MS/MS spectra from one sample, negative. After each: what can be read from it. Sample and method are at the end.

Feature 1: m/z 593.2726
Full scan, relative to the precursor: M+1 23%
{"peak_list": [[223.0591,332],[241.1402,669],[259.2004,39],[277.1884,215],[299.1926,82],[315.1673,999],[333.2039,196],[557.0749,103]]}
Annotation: No confident formula. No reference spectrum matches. Retention time: 82.3 min. Energy setting: 35.

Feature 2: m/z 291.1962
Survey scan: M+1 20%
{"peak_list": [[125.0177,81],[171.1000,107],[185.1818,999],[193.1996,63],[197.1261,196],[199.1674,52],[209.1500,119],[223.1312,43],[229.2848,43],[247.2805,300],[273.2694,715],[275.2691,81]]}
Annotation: The ion is C18H27O3-. A better scan would help confirm this. Much of the strong signal is not assigned to this ion. Retention time: 86.6 min. Energy setting: 35.

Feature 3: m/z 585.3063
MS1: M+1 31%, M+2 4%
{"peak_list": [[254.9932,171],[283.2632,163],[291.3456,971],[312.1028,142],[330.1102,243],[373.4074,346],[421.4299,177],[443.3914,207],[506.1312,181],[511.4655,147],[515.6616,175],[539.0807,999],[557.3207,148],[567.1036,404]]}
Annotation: Best ion formula, uncertain: C33H45O9-. A better scan would help confirm this. Much of the strong signal is not assigned to this ion. Retention time: 95.4 min. Energy setting: 35.

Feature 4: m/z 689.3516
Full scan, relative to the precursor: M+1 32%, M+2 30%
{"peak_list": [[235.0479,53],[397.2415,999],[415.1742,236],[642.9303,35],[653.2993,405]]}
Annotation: Best ion formula, uncertain: C31H58ClO14-. Another ion of the same compound would help confirm this. Retention time: 79.0 min. Energy setting: 35.

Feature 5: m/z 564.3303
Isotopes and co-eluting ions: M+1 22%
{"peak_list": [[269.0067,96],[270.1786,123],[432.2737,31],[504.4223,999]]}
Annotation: Best ion formula, uncertain: C27H51NO9P-. A better scan would help confirm this. Much of the strong signal is not assigned to this ion. Retention time: 86.4 min. Energy setting: 35.

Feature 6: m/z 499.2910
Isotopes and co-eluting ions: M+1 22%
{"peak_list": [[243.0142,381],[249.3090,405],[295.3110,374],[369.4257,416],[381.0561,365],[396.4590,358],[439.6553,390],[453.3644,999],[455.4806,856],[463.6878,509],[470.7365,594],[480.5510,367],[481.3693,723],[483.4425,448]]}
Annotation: Best ion formula, uncertain: C26H43O9-. Much of the strong signal is not assigned to this ion. Retention time: 88.9 min. Energy setting: 35.

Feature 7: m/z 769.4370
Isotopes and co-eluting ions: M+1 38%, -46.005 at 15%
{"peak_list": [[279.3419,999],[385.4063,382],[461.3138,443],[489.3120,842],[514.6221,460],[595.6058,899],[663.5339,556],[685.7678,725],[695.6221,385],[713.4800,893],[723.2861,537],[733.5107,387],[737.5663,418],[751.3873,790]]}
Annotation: Best ion formula, uncertain: C40H65O14-. Much of the strong signal is not assigned to this ion. Retention time: 90.9 min. Energy setting: 35.

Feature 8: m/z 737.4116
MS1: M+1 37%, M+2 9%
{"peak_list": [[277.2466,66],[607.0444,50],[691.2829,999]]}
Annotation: Best ion formula, uncertain: C39H61O13-. A better scan would help confirm this. Much of the strong signal is not assigned to this ion. Retention time: 96.8 min. Energy setting: 35.

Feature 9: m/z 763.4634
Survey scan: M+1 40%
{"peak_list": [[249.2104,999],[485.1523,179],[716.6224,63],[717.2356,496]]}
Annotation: Best ion formula, uncertain: C42H67O12-. A better scan would help confirm this. Much of the strong signal is not assigned to this ion. Retention time: 105.0 min. Energy setting: 35.

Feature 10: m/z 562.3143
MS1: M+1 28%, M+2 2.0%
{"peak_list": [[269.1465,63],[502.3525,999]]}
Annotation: Best ion formula, uncertain: C27H49NO9P-. A better scan would help confirm this. Much of the strong signal is not assigned to this ion. Retention time: 77.9 min. Energy setting: 35.

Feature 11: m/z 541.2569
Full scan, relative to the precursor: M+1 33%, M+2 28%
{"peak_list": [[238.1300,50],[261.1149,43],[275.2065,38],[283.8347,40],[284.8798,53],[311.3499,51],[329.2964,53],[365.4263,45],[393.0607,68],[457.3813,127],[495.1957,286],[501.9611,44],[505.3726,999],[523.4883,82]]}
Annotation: Best ion formula, uncertain: C28H42ClO8-. Another ion of the same compound would help confirm this. Much of the strong signal is not assigned to this ion. Retention time: 76.9 min. Energy setting: 35.

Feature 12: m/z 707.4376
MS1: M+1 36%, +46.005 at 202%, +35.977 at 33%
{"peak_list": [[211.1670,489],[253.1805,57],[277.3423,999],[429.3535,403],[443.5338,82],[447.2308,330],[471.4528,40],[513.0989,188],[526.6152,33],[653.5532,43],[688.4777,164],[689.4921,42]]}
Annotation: Best ion formula, uncertain: C39H63O11-. Another ion of the same compound would help confirm this. Much of the strong signal is not assigned to this ion. Retention time: 100.3 min. Energy setting: 35.

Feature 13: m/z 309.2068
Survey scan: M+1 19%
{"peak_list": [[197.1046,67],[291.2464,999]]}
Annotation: The ion is C18H29O4-. A better scan would help confirm this. Much of the strong signal is not assigned to this ion. Retention time: 75.9 min. Energy setting: 35.

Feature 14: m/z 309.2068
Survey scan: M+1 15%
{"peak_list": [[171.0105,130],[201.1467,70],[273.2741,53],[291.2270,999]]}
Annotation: The ion is C18H29O4-. A better scan would help confirm this. Much of the strong signal is not assigned to this ion. Retention time: 75.1 min. Energy setting: 35.

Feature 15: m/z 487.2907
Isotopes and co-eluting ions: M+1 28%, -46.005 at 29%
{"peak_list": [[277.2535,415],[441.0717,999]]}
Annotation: The ion is C25H43O9-. A better scan would help confirm this. Much of the strong signal is not assigned to this ion. Retention time: 83.9 min. Energy setting: 35.

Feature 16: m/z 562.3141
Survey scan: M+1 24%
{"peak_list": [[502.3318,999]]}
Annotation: Best ion formula, uncertain: C27H49NO9P-. A better scan would help confirm this. Estimated probability 0.77. Retention time: 78.0 min. Energy setting: 35.

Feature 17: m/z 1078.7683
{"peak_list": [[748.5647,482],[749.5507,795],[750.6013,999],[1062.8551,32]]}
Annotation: A weak lead: PS 53:5, C59H106NO10P, [M+CH3COO]-. Estimated probability 0.57. Retention time: 95.1 min. Energy setting: 35.
Peak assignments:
  748.5647 C44H79NO6P-
  749.5507 C44H78O7P-

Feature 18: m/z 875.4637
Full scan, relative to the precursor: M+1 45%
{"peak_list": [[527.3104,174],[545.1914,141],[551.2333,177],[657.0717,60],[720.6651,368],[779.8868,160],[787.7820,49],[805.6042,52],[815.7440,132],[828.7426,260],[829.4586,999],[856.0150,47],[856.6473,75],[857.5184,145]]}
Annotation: The ion is C43H71O18-. Retention time: 85.3 min. Energy setting: 35.

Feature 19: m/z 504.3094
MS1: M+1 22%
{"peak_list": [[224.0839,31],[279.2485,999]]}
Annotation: The ion is C25H47NO7P-. A better scan would help confirm this. Retention time: 84.8 min. Energy setting: 35.

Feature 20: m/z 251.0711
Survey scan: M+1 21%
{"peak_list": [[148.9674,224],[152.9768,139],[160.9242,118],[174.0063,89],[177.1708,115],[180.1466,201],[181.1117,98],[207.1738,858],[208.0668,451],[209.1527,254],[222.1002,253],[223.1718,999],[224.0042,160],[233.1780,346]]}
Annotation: The ion is C16H11O3-. A better scan would help confirm this. Retention time: 75.0 min. Energy setting: 35.

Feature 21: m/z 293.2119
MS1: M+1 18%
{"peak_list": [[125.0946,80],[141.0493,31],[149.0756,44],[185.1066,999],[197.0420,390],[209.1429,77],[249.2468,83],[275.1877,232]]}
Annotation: The ion is C18H29O3-. A better scan would help confirm this. Much of the strong signal is not assigned to this ion. Retention time: 90.9 min. Energy setting: 35.

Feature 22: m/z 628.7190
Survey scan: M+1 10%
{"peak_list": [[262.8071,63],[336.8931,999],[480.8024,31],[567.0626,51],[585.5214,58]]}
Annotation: Reads as inorganic or metal-containing ion. Estimated probability 0.65. Retention time: 106.0 min. Energy setting: 35.

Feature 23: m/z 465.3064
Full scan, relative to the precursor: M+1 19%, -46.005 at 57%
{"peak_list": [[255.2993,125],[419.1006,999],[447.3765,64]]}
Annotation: Best ion formula, uncertain: C23H45O9-. Another ion of the same compound would help confirm this. Much of the strong signal is not assigned to this ion. Retention time: 93.7 min. Energy setting: 35.

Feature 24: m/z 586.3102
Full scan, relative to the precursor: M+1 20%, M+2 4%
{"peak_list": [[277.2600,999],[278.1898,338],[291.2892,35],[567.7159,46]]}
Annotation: Best ion formula, uncertain: C33H45O9-. What was isolated is the M+1 isotope of that ion. Retention time: 95.5 min. Energy setting: 35.

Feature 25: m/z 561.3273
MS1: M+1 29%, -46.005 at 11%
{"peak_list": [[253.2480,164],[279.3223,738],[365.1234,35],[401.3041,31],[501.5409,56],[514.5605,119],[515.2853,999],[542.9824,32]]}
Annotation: Best ion formula, uncertain: C28H49O11-. A better scan would help confirm this. Much of the strong signal is not assigned to this ion. Retention time: 86.9 min. Energy setting: 35.

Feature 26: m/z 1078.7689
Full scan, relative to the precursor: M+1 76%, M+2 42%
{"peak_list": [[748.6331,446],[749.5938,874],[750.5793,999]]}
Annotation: A weak lead: PS 53:5, C59H106NO10P, [M+CH3COO]-. Estimated probability 0.55. Retention time: 98.0 min. Energy setting: 35.
Peak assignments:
  748.6331 C42H86NO9-
  749.5938 C45H81O8-
  750.5793 C44H81NO6P-

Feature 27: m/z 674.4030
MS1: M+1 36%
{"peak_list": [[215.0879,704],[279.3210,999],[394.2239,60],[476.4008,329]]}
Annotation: Best ion formula, uncertain: C34H61NO10P-. A better scan would help confirm this. Estimated probability 0.72. Retention time: 91.5 min. Energy setting: 35.
Peak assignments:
  394.2239 C21H32NO6-

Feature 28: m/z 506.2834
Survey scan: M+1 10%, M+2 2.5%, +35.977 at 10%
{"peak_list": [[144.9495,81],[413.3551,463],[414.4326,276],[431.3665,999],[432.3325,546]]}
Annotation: Best ion formula, uncertain: C28H41O8-. What was isolated is the M+1 isotope of that ion. Retention time: 77.0 min. Energy setting: 35.

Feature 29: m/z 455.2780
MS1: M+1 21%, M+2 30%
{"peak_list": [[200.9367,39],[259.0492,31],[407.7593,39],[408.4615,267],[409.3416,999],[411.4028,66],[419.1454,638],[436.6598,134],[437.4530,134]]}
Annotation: Best ion formula, uncertain: C22H44ClO7-. Another ion of the same compound would help confirm this. Much of the strong signal is not assigned to this ion. Retention time: 93.8 min. Energy setting: 35.

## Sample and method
Listed for the study as a whole: Petroselinum crispum, blank sample
MS platform: LTQ-FT (Thermo Fisher Scientific)
Sample metadata: tissue: shoot; organism: Petroselinum crispum; cultivar: Paramount; treatment: cultivation shelf grown
Title: LC-MS analysis of parsley
